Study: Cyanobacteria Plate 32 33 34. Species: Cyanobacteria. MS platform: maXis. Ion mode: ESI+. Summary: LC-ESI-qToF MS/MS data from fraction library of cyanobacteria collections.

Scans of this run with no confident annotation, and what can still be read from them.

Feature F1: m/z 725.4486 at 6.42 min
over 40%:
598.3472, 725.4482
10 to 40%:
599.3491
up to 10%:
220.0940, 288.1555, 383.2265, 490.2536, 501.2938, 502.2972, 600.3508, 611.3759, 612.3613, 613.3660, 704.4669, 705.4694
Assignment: [M+Na]+ of C38H62N4O8; a weak lead is C#CCCCC1OC(=O)C(C(C)CC)N(C)C(=O)C2CCCN2C(=O)C(C(C)C)OC(=O)C(C(C)CC)N(C)C(=O)C(C(C)C)NC(=O)C1C or something close to it. (p = 0.52).
Ranked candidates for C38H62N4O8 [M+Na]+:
C#CCCCC1OC(=O)C(C(C)CC)N(C)C(=O)C2CCCN2C(=O)C(C(C)C)OC(=O)C(C(C)CC)N(C)C(=O)C(C(C)C)NC(=O)C1C, p=0.23
something else, p=0.77

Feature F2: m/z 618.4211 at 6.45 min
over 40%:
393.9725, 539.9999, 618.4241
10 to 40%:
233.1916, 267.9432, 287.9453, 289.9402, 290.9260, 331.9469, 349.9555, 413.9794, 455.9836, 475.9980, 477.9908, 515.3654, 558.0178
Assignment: Best ion formula, uncertain: C32H60NO10+. A better scan would help confirm this. Some main peaks are unassigned, so the spectrum may be mixed.

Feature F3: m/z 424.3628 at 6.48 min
over 40%:
239.1490 [C10H23O6+]
10 to 40%:
133.0860, 240.1531, 324.3251 [C21H42NO+]
up to 10%:
177.1127, 221.1393, 325.3243, 331.2135, 407.3298, 408.3421, 422.2963
Assignment: Likely Laureth-5, CCCCCCCCCCCCOCCOCCOCCOCCOCCO or a close isomer (C22H46O6, [M+NH4]+). (p = 0.74).
Ranked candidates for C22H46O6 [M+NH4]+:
Laureth-5, CCCCCCCCCCCCOCCOCCOCCOCCOCCO, p=0.42
CCCCCCCCCCC(C)OCCOCCOCCOCCOCCO, p=0.19
something else, p=0.39

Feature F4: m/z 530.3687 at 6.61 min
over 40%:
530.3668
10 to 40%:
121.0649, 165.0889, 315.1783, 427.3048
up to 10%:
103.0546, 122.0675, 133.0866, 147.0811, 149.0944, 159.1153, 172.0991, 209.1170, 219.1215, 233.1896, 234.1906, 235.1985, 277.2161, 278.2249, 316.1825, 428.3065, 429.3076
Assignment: Fragments with one fitting formula: 133.0866 C6H13O3+, 103.0546 C8H7+. Commonly read as 133.0866 (polyethylene glycol unit), though other structures fit. Formula: undetermined. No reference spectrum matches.

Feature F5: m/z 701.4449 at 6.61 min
over 40%:
701.4445 [C36H62N4NaO8+ precursor]
10 to 40%:
214.1435 [C11H20NO3+], 264.1571 [C13H23NNaO3+], 574.3432 [C29H49N3NaO7+], 575.3426, 588.3597 [C30H51N3NaO7+]
up to 10%:
170.1205, 180.1025 [C10H14NO2+], 198.1089, 283.2032, 477.2821, 490.2413, 491.3050, 589.3631, 699.4013
Assignment: C36H62N4NaO8+; most likely C36H62N4O8 as [M+Na]+. No structure assigned. (p = 0.74).
Ranked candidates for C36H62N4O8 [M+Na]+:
Veraguamide J, CCCCCC1OC(=O)C(C(C)C)N(C)C(=O)C2CCCN2C(=O)C(C(C)C)OC(=O)C(C(C)C)N(C)C(=O)C(C(C)C)NC(=O)C1C, p=0.36
something else, p=0.64

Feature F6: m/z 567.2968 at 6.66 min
over 40%:
567.2967 [C34H39N4O4+ precursor]
10 to 40%:
421.2385 [C28H29N4+], 479.2432 [C30H31N4O2+], 494.2682 [C33H36NO3+]
up to 10%:
392.2007 [C28H26NO+], 393.2068, 407.2201, 408.2262, 422.2438, 423.2456, 434.2401, 435.2521, 436.2608, 451.2148, 461.2308, 465.2287 [C29H29N4O2+], 466.2323, 477.2607, 480.2441, 481.2492, 493.2623 [C31H33N4O2+], 495.2679, 496.2786, 507.2755 [C32H35N4O2+], 508.2774, 538.2561 [C32H34N4O4+•], 539.2581, 552.2769
Assignment: C34H39N4O4+; most likely C34H38N4O4 as [M+H]+. No structure assigned. (p = 0.87)

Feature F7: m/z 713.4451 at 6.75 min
over 40%:
713.4451 [C37H62N4NaO8+ precursor]
10 to 40%:
586.3471, 587.3484, 600.3606, 601.3660
up to 10%:
220.0947 [C10H15NNaO3+], 238.1071 [C12H16NO4+], 276.1591 [C16H22NO3+], 285.2111, 290.1709, 312.2068 [C19H26N3O+], 321.1506 [C12H26NaO8+], 333.1767, 371.2318, 385.2481, 389.2400, 390.2404, 476.2321, 477.2410, 489.2886, 503.3037 [C21H44N4NaO8+], 586.4494 [C36H60NO5+], 599.3696, 602.3666, 692.4609, 693.4658
Assignment: C37H62N4NaO8+; most likely C37H62N4O8 as [M+Na]+. No structure assigned. A better scan would help confirm this. (p = 0.88)

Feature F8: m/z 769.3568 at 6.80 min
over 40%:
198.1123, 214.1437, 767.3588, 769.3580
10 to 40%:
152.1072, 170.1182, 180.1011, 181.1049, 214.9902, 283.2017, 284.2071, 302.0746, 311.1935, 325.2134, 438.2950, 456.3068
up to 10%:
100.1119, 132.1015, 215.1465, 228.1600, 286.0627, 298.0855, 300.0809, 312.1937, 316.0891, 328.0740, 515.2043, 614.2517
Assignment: Fragments with one fitting formula: 170.1182 C9H16NO2+, 100.1119 C6H14N+. Formula: undetermined. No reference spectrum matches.

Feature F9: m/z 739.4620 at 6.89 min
over 40%:
612.3604, 739.4624 [C39H64N4NaO8+ precursor]
10 to 40%:
613.3637
up to 10%:
234.1100 [C11H17NNaO3+], 288.1585, 325.2141, 361.2068, 362.2109, 365.2048, 401.2386, 403.2370, 409.2169 [C20H34NaO7+], 413.2661, 504.2680, 515.3093, 584.3614, 612.4484, 614.3693, 614.4450, 625.3954, 626.3792, 627.3732, 628.3832, 695.4605, 718.4789, 719.4878
Assignment: [M+Na]+ of C39H64N4O8; a weak lead is Veraguamide E, C#CCCCC1OC(=O)C(C(C)C)N(C)C(=O)C2CCCN2C(=O)C(C(C)CC)OC(=O)C(C(C)CC)N(C)C(=O)C(C(C)CC)NC(=O)C1C or something close to it. (p = 0.52)

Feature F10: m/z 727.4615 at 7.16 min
over 40%:
727.4616 [C38H64N4NaO8+ precursor]
10 to 40%:
600.3609, 601.3626
up to 10%:
220.0934, 290.1711, 351.1876, 376.3149 [C19H42N3O4+], 385.2489, 501.3053, 503.3075, 517.3168, 598.3292, 601.2026, 602.3628, 614.3814, 615.3833 [C34H56NaO8+], 616.3766, 706.4792, 707.4854, 725.4517, 725.5089
Assignment: Best ion formula, uncertain: C38H64N4NaO8+. (p = 0.51)

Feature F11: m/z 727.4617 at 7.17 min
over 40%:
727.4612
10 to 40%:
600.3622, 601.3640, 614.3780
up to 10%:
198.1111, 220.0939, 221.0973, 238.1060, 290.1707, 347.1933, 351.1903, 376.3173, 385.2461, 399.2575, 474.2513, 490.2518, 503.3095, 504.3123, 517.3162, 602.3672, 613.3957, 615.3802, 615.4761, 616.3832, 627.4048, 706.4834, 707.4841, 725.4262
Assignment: Best ion formula, uncertain: C38H64N4NaO8+. (p = 0.51)

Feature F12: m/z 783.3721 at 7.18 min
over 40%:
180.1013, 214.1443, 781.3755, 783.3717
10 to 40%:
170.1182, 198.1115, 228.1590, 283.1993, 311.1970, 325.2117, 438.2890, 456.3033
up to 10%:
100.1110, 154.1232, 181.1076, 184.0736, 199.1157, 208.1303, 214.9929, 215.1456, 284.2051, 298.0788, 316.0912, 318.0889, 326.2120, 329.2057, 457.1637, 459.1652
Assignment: Fragments with one fitting formula: 170.1182 C9H16NO2+, 154.1232 C9H16NO+, 100.1110 C6H14N+. Formula: undetermined. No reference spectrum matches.

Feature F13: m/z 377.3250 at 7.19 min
over 40%:
133.0859, 195.1234 [C8H19O5+]
10 to 40%:
151.0951, 177.1113, 196.1275, 377.3201
up to 10%:
107.0677, 152.1027
Assignment: [M+H]+ of C21H44O5; a weak lead is 2-[2-[2-(2-tridecoxyethoxy)ethoxy]ethoxy]ethanol, CCCCCCCCCCCCCOCCOCCOCCOCCO or something close to it. Class: Organooxygen compounds. (p = 0.57).
Ranked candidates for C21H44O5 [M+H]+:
2-[2-[2-(2-tridecoxyethoxy)ethoxy]ethoxy]ethanol, CCCCCCCCCCCCCOCCOCCOCCOCCO, p=0.57
something else, p=0.43

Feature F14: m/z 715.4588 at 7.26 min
over 40%:
602.3765, 715.4605 [C37H64N4NaO8+ precursor]
10 to 40%:
588.3574, 603.3781
up to 10%:
133.0849, 220.0942, 275.1265, 292.1865, 351.1875, 505.3228, 589.3667 [C32H54NaO8+], 604.3846, 694.4690
Assignment: C37H64N4NaO8+; most likely C37H64N4O8 as [M+Na]+. No structure assigned. (p = 0.77).
Ranked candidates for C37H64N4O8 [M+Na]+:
Veraguamide I, (rel)-, CCCCCC1OC(=O)C(C(C)C)N(C)C(=O)C2CCCN2C(=O)C(C(C)CC)OC(=O)C(C(C)C)N(C)C(=O)C(C(C)C)N=C(O)C1C, p=0.48
CCCCCCC1OC(=O)C(C(C)C)N(C)C(=O)C2CCCN2C(=O)C(C(C)C)OC(=O)C(C(C)C)N(C)C(=O)C(C(C)C)NC(=O)C1C (in silico), p=0.04
something else, p=0.48

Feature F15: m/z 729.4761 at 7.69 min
over 40%:
729.4766 [C38H66N4NaO8+ precursor]
10 to 40%:
600.3619, 602.3779, 603.3813, 616.3931, 617.3929, 727.4604
up to 10%:
152.1087, 290.1736, 292.1886, 326.2154, 347.1951, 369.3018, 387.2591, 403.2511 [C16H36N4NaO6+], 426.3334, 490.2517, 503.3022, 504.3084 [C27H42N3O6+], 505.3265, 519.3383, 601.3664 [C31H52N3NaO7+•], 604.3790 [C32H55NNaO8+], 614.3783, 615.4028 [C35H55N2O7+], 618.3982, 629.4182 [C36H57N2O7+], 708.4949
Assignment: C38H66N4NaO8+; most likely C38H66N4O8 as [M+Na]+. No structure assigned. A better scan would help confirm this. (p = 0.87)
